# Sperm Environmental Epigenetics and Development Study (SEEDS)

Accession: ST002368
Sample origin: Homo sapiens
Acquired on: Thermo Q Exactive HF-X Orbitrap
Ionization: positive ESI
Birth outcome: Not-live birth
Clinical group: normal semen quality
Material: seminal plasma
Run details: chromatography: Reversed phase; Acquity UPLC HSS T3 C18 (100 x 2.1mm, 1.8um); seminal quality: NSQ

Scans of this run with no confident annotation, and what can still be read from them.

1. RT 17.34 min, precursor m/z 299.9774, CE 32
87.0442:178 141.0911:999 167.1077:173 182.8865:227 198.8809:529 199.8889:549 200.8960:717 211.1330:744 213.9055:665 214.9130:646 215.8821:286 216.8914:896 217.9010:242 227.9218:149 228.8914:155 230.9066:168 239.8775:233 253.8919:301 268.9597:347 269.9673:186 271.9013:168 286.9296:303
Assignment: Likely inorganic or metal-containing ion. Confidence 0.80. The spectrum may be mixed.

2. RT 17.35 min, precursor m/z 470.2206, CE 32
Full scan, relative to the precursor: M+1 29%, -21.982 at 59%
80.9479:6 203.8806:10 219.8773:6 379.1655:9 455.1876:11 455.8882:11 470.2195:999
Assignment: Ion formula C30H29N3NaO+; adduct and structure open. This ion alone may not settle the call.

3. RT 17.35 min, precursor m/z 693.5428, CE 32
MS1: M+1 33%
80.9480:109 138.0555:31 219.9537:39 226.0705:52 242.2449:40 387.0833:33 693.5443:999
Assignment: Best ion formula, uncertain: C43H74NaO5+. A better scan would help confirm this.

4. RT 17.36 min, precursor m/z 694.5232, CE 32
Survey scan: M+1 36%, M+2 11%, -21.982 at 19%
80.9478:12 203.0518:7[C6H12NaO6+] 514.4617:9[C32H61NNaO2+] 532.4719:8 694.5231:999[C38H73NNaO8+ (precursor)]
Assignment: Ion formula C38H73NNaO8+; adduct and structure open. This ion alone may not settle the call. Confidence 0.98.

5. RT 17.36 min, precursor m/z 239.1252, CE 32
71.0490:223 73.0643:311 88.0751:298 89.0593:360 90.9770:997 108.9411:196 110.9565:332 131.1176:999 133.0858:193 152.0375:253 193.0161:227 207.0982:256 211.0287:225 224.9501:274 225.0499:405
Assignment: Best ion formula, uncertain: C11H20NaO4+. This spectrum alone may not be enough to confirm it. The spectrum may be mixed.

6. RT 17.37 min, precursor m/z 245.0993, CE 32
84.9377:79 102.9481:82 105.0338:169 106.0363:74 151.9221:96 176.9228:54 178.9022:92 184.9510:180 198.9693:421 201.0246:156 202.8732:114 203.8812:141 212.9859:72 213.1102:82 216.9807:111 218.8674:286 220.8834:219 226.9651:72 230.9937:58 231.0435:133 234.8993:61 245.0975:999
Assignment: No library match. No formula scored well. The spectrum may be mixed.

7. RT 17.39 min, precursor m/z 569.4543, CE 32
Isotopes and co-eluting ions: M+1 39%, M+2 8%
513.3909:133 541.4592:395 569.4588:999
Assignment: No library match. Formula candidates: C35H62NaO4+ 0.33. Losses from the precursor: CO to 541.4592, C4H8 to 513.3909.

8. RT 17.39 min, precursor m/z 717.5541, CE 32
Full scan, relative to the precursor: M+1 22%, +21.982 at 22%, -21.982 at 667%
86.0964:85[C5H12N+] 124.9997:65[C2H6O4P+] 184.0733:999[C5H15NO4P+]
Assignment: Ion C39H78N2O7P+, likely [M+H]+ of C39H77N2O7P; structure open. Confidence 0.89.

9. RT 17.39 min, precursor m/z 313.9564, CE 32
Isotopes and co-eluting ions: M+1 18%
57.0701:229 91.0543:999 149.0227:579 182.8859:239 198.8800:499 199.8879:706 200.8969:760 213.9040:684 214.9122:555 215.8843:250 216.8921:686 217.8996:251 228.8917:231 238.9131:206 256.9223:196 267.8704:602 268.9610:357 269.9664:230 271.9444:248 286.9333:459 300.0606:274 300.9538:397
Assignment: Likely inorganic or metal-containing ion. Confidence 0.80.

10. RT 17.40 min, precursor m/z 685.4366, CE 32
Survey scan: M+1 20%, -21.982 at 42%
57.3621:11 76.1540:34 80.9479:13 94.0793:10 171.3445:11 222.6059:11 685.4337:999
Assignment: Ion formula C42H63NaO4P+; adduct and structure open. This ion alone may not settle the call.

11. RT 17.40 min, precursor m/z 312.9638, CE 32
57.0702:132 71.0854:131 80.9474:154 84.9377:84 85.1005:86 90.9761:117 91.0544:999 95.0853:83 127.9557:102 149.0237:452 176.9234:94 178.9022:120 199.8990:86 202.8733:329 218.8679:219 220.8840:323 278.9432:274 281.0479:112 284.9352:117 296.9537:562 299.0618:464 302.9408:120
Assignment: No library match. No formula scored well. Fragments with one fitting formula: 95.0853 C7H11+, 91.0544 C7H7+, 71.0854 C5H11+, 57.0702 C4H9+. Commonly read as 91.0544 (benzyl or tropylium), though other structures fit. The spectrum may be mixed.

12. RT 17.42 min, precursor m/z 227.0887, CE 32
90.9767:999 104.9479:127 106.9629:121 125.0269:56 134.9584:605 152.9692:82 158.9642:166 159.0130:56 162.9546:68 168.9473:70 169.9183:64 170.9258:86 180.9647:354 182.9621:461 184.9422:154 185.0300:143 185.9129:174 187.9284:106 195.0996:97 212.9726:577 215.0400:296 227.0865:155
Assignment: Likely inorganic or metal-containing ion. Confidence 0.80. The spectrum may be mixed.

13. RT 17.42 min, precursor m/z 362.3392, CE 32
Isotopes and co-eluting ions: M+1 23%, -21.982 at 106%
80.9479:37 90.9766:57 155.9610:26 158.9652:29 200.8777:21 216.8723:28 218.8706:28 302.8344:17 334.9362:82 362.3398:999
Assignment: Ion formula C22H45NNaO+; adduct and structure open. This ion alone may not settle the call.

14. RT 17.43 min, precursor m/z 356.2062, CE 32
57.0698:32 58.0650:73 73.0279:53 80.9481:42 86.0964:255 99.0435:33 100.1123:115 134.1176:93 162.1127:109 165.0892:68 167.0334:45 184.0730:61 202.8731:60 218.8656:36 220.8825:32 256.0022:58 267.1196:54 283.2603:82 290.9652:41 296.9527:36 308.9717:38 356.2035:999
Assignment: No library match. Formula candidates: C18H30NO6+ 0.36. Fragments with one fitting formula: 162.1127 C7H16NO3+, 134.1176 C6H16NO2+, 100.1123 C6H14N+, 86.0964 C5H12N+, 73.0279 C3H5O2+, 58.0650 C3H8N+, 57.0698 C4H9+.

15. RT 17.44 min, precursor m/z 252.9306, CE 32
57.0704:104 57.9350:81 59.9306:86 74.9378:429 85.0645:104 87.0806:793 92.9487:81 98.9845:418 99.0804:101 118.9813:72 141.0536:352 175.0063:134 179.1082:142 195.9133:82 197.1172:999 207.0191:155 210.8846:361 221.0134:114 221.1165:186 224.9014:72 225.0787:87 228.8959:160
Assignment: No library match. No formula scored well. Losses from the precursor: C3H6 to 210.8846. The spectrum may be mixed.

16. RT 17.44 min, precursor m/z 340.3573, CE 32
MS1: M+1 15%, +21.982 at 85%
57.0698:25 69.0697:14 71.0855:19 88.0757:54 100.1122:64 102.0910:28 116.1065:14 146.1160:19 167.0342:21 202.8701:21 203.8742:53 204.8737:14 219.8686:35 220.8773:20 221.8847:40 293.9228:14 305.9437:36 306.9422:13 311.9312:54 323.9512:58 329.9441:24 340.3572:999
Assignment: Best ion formula, uncertain: C22H46NO+.

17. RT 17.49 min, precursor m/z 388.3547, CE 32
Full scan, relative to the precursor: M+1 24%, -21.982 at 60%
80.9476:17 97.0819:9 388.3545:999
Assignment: Ion formula C24H47NNaO+; adduct and structure open. This ion alone may not settle the call.

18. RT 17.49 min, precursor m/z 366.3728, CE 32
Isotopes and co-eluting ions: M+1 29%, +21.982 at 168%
57.0702:183[C4H9+] 69.0699:227[C5H9+] 71.0857:135[C5H11+] 81.0698:145[C6H9+] 83.0856:272[C6H11+] 85.1015:109[C6H13+] 95.0855:184[C7H11+] 97.1013:280[C7H13+] 100.0758:81[C5H10NO+] 109.1014:118[C8H13+] 111.0804:96[C7H11O+] 111.1169:167[C8H15+] 114.0912:143[C6H12NO+] 121.1012:128[C9H13+] 123.1168:83[C9H15+] 135.1164:146[C10H15+] 149.1334:116[C11H17+] 219.8656:100 331.3347:199 337.9310:222 349.3470:325[C24H45O+ (loss of NH3)] 366.3737:999[C24H48NO+ (precursor)]
Assignment: Ion C24H48NO+, likely [M+H]+ of C24H47NO; structure open. Confidence 0.94.

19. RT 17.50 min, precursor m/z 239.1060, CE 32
71.0490:39[C4H7O+] 73.0645:45[C4H9O+] 88.0761:30[C4H10NO+] 89.0594:51[C4H9O2+] 90.9766:140 105.0334:32[C7H5O+] 110.9566:50 131.1178:126[C6H15N2O+] 133.0858:37[C6H13O3+] 152.0371:27[C4H10NO3S+ (loss of C4H9NO)] 211.0316:27 224.9533:30 225.0522:56 239.1029:999
Assignment: Best ion formula, uncertain: C8H19N2O4S+. This spectrum alone may not be enough to confirm it. Confidence 0.74. The spectrum may be mixed.
Chance of each structure for C8H18N2O4S [M+H]+: 4-(2-Hydroxyethyl)-1-piperazineethanesulfonic acid, O=S(=O)(O)CCN1CCN(CCO)CC1 (0.35); other (0.65)

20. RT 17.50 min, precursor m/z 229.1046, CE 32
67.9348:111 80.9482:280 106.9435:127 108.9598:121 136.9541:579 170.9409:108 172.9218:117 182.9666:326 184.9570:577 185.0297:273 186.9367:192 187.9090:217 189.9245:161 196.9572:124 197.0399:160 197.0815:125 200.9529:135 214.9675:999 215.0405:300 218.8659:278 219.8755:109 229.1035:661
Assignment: Likely inorganic or metal-containing ion. Confidence 0.80. The spectrum may be mixed.

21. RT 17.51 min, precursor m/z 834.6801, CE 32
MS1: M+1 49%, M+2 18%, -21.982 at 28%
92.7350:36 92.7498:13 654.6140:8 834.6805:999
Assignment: Ion formula C48H93NNaO8+; adduct and structure open. This ion alone may not settle the call.

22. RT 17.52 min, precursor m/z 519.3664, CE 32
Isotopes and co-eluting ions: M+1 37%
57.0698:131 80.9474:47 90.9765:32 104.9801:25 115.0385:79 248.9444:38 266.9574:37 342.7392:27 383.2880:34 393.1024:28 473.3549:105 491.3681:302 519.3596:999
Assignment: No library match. No formula scored well. Fragments with one fitting formula: 115.0385 C5H7O3+, 57.0698 C4H9+.
